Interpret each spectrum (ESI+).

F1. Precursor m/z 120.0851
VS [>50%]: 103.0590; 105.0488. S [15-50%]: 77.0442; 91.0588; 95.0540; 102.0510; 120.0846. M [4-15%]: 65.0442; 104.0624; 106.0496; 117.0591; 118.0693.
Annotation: Precursor loses NH3 to 103.0590. Tentative composition C5H14NS+. This spectrum alone may not be enough to confirm it. RT 0.8 min.

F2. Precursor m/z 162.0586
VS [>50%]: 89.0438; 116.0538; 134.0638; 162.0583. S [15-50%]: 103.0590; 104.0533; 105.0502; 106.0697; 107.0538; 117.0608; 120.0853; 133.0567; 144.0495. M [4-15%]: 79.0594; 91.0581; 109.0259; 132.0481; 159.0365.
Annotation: Precursor loses CO to 134.0638, CH2O2 to 116.0538. Tentative composition C6H12NO2S+. This scan alone may not settle the call. RT 0.8 min.

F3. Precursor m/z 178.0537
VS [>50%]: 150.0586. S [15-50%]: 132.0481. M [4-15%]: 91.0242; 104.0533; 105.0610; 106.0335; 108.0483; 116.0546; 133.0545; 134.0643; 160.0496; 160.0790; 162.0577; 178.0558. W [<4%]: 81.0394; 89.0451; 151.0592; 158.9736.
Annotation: Precursor loses CO to 150.0586, CH2O2 to 132.0481. Main product ions: 150.0586 C5H12NO2S+, 132.0481 C5H10NOS+, 116.0546 C5H10NS+, 108.0483 C3H10NOS+, 106.0335 C3H8NOS+, 104.0533 C4H10NS+. [M+H]+ of C6H11NO3S; best candidate, uncertain: N-formyl-l-methionine, CSCCC(NC=O)C(=O)O. RT 0.8 min.
Candidates for C6H11NO3S [M+H]+, with the chance of each: N-formyl-l-methionine, CSCCC(NC=O)C(=O)O: 60%; other: 40%

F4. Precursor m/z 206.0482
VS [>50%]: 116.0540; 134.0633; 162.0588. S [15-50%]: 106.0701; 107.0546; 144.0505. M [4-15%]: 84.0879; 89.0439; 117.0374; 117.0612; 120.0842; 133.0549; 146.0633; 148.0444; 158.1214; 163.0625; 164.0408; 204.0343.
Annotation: Precursor loses CO2 to 162.0588. Tentative composition C7H12NO4S+. This scan alone may not settle the call. RT 0.8 min.

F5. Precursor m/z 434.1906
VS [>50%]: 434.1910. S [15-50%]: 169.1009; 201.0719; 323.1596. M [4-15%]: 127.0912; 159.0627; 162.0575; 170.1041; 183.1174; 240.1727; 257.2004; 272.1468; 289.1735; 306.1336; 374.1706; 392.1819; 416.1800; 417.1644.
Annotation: Precursor loses NH3 to 417.1644, H2O to 416.1800, C2H2O to 392.1819, C2H4O2 to 374.1706. Likely formula C17H31N5O4S2 ([M+H]+, ion C17H32N5O4S2+). This scan alone may not settle the call. RT 0.9 min.

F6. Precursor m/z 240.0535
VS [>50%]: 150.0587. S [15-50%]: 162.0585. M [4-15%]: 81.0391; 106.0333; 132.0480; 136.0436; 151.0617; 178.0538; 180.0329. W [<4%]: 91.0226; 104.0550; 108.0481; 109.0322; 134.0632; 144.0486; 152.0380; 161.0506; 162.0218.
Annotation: Tentative formulas, best first: C7H14NO6S+, score 0.39. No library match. RT 0.9 min.

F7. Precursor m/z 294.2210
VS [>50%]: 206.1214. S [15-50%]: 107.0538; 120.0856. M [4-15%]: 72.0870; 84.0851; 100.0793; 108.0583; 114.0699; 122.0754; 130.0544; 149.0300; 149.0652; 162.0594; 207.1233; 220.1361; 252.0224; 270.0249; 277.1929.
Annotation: Peaks explained: 277.1929 C16H25N2O2+, 220.1361 C13H18NO2+. Tentative composition C16H28N3O2+. Some main peaks are unassigned, so the spectrum may be mixed. RT 1.0 min.

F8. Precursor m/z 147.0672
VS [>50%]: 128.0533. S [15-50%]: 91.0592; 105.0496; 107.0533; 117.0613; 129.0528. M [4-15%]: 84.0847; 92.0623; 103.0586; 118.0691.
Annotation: Tentative composition C6H12NOS+. What was isolated is the M+1 isotope of that ion. RT 1.3 min.

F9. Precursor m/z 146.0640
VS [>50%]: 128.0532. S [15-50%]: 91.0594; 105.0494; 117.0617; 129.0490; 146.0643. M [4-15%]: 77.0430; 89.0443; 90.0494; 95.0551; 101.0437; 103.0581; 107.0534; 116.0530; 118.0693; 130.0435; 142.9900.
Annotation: Precursor loses H2O to 128.0532, CO to 118.0693. Likely formula C6H11NOS ([M+H]+, ion C6H12NOS+). This scan alone may not settle the call. RT 1.4 min.

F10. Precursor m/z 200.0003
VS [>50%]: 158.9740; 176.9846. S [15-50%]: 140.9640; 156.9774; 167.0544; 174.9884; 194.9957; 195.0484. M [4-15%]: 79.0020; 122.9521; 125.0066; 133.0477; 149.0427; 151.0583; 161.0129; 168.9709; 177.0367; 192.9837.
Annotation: Likely inorganic or metal-containing ion. RT 1.8 min.

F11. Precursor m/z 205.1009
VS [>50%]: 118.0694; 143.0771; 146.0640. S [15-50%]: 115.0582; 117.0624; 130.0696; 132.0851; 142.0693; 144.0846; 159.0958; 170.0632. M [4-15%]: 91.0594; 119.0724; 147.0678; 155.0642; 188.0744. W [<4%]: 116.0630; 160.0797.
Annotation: Precursor loses NH3 to 188.0744, H2O + NH3 to 170.0632, CH2O2 to 159.0958, C2H5NO2 to 130.0696. Likely formula C11H12N2O2 ([M+H]+, ion C11H13N2O2+). Some main peaks are unassigned, so the spectrum may be mixed. RT 1.8 min.

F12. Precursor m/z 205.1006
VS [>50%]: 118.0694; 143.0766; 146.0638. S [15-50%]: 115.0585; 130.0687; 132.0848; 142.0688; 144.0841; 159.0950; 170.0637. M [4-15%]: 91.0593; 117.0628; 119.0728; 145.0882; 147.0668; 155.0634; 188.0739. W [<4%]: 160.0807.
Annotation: Precursor loses NH3 to 188.0739, H2O + NH3 to 170.0637, CH2O2 to 159.0950, C2H5NO2 to 130.0687. Likely formula C11H12N2O2 ([M+H]+, ion C11H13N2O2+). Some main peaks are unassigned, so the spectrum may be mixed. RT 2.2 min.

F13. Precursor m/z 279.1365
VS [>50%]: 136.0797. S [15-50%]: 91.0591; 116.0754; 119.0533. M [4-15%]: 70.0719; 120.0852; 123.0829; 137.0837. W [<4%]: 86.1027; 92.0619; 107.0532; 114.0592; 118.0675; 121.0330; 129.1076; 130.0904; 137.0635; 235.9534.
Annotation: The ion is C14H19N2O4+. This scan alone may not settle the call. Some main peaks are unassigned, so the spectrum may be mixed. RT 2.3 min.

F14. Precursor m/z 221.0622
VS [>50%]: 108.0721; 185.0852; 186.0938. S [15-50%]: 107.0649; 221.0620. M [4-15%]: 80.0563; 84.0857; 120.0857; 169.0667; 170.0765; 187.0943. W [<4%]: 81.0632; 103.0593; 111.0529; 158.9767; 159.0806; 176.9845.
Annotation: Precursor loses HCl to 185.0852. Tentative composition C9H15Cl2N2+. This scan alone may not settle the call. RT 2.4 min.

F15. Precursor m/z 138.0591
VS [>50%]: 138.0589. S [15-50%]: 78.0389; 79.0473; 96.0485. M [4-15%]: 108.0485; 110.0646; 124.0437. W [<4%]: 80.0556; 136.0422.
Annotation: Precursor loses CO to 110.0646, CH2O to 108.0485, C2H2O to 96.0485, C2H4O2 to 78.0389. No formula scored well. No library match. RT 2.4 min.

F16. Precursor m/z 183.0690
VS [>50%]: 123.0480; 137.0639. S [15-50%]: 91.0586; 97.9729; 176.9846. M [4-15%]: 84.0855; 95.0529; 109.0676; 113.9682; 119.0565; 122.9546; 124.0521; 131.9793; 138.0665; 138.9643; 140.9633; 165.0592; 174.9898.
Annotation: Precursor loses CH2O2 to 137.0639, C2H4O2 to 123.0480, C2H2O3 to 109.0676. Tentative formulas, best first: C6H15O4S+, score 0.14. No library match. RT 2.5 min.

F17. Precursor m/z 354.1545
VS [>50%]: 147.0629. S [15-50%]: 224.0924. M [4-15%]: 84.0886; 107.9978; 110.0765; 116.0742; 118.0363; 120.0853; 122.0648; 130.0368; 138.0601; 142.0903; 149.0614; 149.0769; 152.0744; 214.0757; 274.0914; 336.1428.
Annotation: Precursor loses H2O to 336.1428. No formula scored well. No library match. RT 2.6 min.

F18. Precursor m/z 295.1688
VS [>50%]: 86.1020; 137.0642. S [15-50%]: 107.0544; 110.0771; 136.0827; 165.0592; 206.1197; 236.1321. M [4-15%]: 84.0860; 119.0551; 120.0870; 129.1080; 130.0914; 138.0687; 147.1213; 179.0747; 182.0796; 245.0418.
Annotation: The ion is C15H23N2O4+. This scan alone may not settle the call. Some main peaks are unassigned, so the spectrum may be mixed. RT 2.6 min.

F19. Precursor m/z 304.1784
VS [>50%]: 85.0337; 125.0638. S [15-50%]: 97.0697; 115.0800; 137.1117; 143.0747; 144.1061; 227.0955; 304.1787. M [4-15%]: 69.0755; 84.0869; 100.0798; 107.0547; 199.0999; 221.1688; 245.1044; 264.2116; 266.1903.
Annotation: Precursor loses C3H9N to 245.1044. The ion is C14H26NO6+. Some main peaks are unassigned, so the spectrum may be mixed. RT 2.6 min.

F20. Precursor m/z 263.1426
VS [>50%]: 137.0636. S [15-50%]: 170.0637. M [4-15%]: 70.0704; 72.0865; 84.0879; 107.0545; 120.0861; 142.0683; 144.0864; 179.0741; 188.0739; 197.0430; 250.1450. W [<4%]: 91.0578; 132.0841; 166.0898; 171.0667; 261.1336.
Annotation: Tentative formulas, best first: C11H23N2O3S+, score 0.29. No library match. RT 2.6 min.

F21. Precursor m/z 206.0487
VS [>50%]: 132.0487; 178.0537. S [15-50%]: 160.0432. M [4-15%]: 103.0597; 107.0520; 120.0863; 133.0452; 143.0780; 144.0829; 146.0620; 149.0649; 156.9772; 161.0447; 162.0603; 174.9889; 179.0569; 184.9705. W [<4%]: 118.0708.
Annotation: Precursor loses CO to 178.0537, CH2O2 to 160.0432, C2H2O3 to 132.0487. Likely formula C7H11NO4S ([M+H]+, ion C7H12NO4S+). This scan alone may not settle the call. RT 2.6 min.

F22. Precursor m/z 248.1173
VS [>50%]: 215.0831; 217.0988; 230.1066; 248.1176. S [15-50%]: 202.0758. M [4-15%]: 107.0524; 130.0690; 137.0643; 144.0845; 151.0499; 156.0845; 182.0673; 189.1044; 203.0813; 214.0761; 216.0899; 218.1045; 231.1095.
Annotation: Precursor loses H2O to 230.1066, C2H6O to 202.0758. No formula scored well. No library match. RT 2.6 min.

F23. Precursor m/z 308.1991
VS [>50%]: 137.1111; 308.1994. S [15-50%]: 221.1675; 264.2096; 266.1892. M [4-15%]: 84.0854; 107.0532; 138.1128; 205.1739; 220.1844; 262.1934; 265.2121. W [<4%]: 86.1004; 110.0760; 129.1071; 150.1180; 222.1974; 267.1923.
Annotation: Precursor loses C2H2O to 266.1892, CO2 to 264.2096, CH2O2 to 262.1934. Tentative composition C16H26N3O3+. This scan alone may not settle the call. RT 2.7 min.

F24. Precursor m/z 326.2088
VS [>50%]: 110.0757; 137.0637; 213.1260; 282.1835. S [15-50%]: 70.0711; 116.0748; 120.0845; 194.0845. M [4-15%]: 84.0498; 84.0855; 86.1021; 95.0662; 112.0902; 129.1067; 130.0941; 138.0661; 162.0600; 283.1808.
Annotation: Fragments: 282.1835 C14H24N3O3+, 213.1260 C10H17N2O3+. Likely formula C16H27N3O4 ([M+H]+, ion C16H28N3O4+). RT 2.7 min.

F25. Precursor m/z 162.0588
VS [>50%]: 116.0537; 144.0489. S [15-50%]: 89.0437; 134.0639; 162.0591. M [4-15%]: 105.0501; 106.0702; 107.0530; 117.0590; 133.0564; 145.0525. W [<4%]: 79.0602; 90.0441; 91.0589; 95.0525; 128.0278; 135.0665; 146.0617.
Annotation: Precursor loses H2O to 144.0489, CO to 134.0639, CH2O2 to 116.0537. Tentative composition C6H12NO2S+. This scan alone may not settle the call. RT 2.7 min.

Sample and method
Organism or sample type: Mus musculus
Mass spectrometer: impact
This injection: latitude and longitude as deposited: 32.84 N, 117.26 W; treatment: Trypanosoma cruzi infection (CL+Luc); method: LC-MS C18 positive ESI, maXis Impact; health: Chagas disease (infected); extract: 50% methanol; material: feces; time: day 10 post-infection; infection phase: post
Accession: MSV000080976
